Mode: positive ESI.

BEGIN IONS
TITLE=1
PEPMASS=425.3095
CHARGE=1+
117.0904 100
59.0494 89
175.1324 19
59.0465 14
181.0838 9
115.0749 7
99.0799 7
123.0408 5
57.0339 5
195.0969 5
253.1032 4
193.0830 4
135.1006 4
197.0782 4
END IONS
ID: [M+H]+ of C21H44O8; best candidate, uncertain: PPG (7), CC(O)COC(C)COC(C)COC(C)COC(C)COC(C)COC(C)CO. Confidence 0.65. Retention time: 6.5 min.
Possible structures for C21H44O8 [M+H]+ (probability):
- PPG (7), CC(O)COC(C)COC(C)COC(C)COC(C)COC(C)COC(C)CO: 0.65
- none of these: 0.35
Peak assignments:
- 175.1324 C9H19O3+
- 135.1006 C6H15O3+
- 117.0904 C6H13O2+
- 115.0749 C6H11O2+
- 99.0799 C6H11O+
- 59.0494 C3H7O+
- 57.0339 C3H5O+

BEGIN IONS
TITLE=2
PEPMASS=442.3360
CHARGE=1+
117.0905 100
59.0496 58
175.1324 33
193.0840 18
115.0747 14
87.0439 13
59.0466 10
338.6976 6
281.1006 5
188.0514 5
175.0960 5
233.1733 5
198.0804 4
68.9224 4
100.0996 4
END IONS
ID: Likely PPG (7), CC(O)COC(C)COC(C)COC(C)COC(C)COC(C)COC(C)CO or a close isomer (C21H44O8, [M+NH4]+). Likely class: Organooxygen compounds. Confidence 0.88. Retention time: 6.5 min.
Possible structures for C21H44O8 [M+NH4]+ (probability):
- PPG (7), CC(O)COC(C)COC(C)COC(C)COC(C)COC(C)COC(C)CO: 0.49
- CC(O)COCC(C)OCC(C)OCC(C)OCC(C)OCC(C)OCC(C)O: 0.06
- none of these: 0.45
Peak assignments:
- 233.1733 C12H25O4+
- 175.1324 C9H19O3+
- 175.0960 C8H15O4+
- 117.0905 C6H13O2+
- 115.0747 C6H11O2+
- 87.0439 C4H7O2+
- 59.0496 C3H7O+

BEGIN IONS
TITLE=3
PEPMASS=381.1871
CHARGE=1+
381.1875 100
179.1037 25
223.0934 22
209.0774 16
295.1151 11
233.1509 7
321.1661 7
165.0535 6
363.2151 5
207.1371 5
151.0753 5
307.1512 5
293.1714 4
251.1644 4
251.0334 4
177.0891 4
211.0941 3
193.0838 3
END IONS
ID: Best ion formula, uncertain: C18H30NaO7+. Confidence 0.82. Retention time: 6.3 min.
Peak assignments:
- 381.1875 precursor
- 321.1661 C16H26NaO5+ (C2H4O2 lost)
- 307.1512 C15H24NaO5+ (C3H6O2 lost)
- 293.1714 C15H26NaO4+ (C3H4O3 lost)
- 233.1509 C13H22NaO2+ (C5H8O5 lost)
- 223.0934 C10H16NaO4+ (C8H14O3 lost)
- 211.0941 C9H16NaO4+ (C9H14O3 lost)
- 209.0774 C9H14NaO4+ (C9H16O3 lost)
- 207.1371 C13H19O2+ (C5H11NaO5 lost)
- 179.1037 C9H16NaO2+
- 165.0535 C9H9O3+
- 151.0753 C9H11O2+

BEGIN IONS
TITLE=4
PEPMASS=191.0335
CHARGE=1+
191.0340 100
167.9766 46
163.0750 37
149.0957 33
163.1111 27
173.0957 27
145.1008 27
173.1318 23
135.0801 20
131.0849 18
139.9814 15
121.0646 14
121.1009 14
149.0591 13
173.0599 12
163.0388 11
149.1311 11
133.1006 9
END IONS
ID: Ion formula C10H7O4+; adduct and structure open. A better scan would help confirm this. Retention time: 5.9 min.

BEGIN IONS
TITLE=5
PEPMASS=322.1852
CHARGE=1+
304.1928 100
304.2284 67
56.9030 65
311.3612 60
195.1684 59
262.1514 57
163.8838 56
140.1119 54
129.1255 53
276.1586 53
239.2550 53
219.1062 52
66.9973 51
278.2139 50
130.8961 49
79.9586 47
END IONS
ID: Best ion formula, uncertain: C14H28NO7+. A better scan would help confirm this. Retention time: 6.1 min.

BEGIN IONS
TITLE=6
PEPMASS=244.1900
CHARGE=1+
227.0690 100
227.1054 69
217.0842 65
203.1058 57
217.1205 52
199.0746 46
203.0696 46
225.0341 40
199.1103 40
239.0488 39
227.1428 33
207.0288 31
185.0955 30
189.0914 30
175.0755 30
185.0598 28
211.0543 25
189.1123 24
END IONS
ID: Best ion formula, uncertain: C13H26NO3+. Some main peaks are unassigned, so the spectrum may be mixed. Retention time: 6.4 min.

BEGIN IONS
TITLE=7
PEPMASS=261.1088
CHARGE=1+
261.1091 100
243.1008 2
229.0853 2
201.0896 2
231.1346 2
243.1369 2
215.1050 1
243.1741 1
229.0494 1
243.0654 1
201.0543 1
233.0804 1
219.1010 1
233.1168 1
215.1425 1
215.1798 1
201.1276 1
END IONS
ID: Best ion formula, uncertain: C13H18NaO4+. A better scan would help confirm this. Retention time: 6.5 min.

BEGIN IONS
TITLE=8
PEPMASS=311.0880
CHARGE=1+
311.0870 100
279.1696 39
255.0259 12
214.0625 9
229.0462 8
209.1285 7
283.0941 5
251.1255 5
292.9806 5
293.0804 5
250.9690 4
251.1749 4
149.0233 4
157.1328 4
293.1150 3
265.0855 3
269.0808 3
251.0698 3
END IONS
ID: Best ion formula, uncertain: C16H16NaO5+. Retention time: 6.4 min.

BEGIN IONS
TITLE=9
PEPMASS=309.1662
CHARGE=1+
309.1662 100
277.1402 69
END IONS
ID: Likely formula C15H26O5 ([M+Na]+, ion C15H26NaO5+). Confidence 0.74. Retention time: 6.3 min.
Peak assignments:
- 309.1662 precursor
- 277.1402 C14H22NaO4+ (CH4O lost)

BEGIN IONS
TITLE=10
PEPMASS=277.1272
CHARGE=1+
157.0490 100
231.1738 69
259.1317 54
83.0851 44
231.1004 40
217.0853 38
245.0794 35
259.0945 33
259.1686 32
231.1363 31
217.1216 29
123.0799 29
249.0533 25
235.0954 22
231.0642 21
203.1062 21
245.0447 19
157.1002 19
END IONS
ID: Best ion formula, uncertain: C12H21O7+. A better scan would help confirm this. Retention time: 6.0 min.

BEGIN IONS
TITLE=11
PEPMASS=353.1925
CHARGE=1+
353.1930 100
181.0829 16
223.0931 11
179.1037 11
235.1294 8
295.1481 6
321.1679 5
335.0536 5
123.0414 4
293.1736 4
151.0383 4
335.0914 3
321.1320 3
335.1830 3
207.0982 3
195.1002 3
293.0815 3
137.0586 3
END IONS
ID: Best ion formula, uncertain: C17H30NaO6+. Confidence 0.81. Retention time: 6.3 min.
Peak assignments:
- 353.1930 precursor
- 293.1736 C17H25O4+ (H5NaO2 lost)
- 235.1294 C12H20NaO3+ (C5H10O3 lost)
- 223.0931 C10H16NaO4+ (C7H14O2 lost)
- 207.0982 C10H16NaO3+ (C7H14O3 lost)
- 195.1002 C11H15O3+ (C6H15NaO3 lost)
- 181.0829 C8H14NaO3+ (C9H16O3 lost)
- 179.1037 C9H16NaO2+ (C8H14O4 lost)
- 151.0383 C8H7O3+
- 137.0586 C8H9O2+
- 123.0414 C5H8NaO2+

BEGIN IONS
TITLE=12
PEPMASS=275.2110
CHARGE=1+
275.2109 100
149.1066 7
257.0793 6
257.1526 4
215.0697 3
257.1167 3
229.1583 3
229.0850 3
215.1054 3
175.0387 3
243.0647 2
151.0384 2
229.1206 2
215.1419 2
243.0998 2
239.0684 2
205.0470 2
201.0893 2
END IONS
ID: Likely formula C17H26N2O ([M+H]+, ion C17H27N2O+). Retention time: 6.0 min.

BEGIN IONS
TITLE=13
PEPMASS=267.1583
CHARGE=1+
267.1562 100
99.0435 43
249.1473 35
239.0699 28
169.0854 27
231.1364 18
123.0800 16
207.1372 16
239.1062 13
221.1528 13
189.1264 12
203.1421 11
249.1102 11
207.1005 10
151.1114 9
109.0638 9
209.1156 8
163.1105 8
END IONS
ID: Precursor loses H2O to 249.1473, 2 H2O to 231.1364, CH2O2 to 221.1528, C2H4O2 to 207.1372. By mass alone: 169.0854 C9H13O3+, 151.1114 C10H15O+, 123.0800 C8H11O+, 99.0435 C5H7O2+. Formula: undetermined. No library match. Retention time: 6.0 min.

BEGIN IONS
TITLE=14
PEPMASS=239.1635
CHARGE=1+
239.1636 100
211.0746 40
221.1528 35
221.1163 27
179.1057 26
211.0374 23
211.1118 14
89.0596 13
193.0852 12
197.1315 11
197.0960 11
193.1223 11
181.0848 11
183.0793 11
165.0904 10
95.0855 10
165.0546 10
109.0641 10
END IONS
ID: Best ion formula, uncertain: C14H23O3+. Confidence 0.86. Retention time: 6.6 min.
Peak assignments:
- 239.1636 precursor
- 221.1528 C14H21O2+ (H2O lost)
- 193.1223 C12H17O2+ (C2H6O lost)
- 181.0848 C10H13O3+ (C4H10 lost)
- 179.1057 C11H15O2+ (C3H8O lost)
- 165.0904 C10H13O2+ (C4H10O lost)
- 109.0641 C7H9O+ (C7H14O2 lost)
- 95.0855 C7H11+ (C7H12O3 lost)

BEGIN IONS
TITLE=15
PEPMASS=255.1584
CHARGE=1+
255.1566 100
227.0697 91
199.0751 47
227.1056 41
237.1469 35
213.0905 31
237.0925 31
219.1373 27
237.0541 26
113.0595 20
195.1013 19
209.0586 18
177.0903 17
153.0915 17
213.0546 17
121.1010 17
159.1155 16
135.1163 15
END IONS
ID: Ion formula C14H23O4+; adduct and structure open. A better scan would help confirm this. Retention time: 6.1 min.

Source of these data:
Source given for the study: environmental samples
Acquired on: LTQ Orbitrap Elite
Material: sea spray aerosol on filter
Data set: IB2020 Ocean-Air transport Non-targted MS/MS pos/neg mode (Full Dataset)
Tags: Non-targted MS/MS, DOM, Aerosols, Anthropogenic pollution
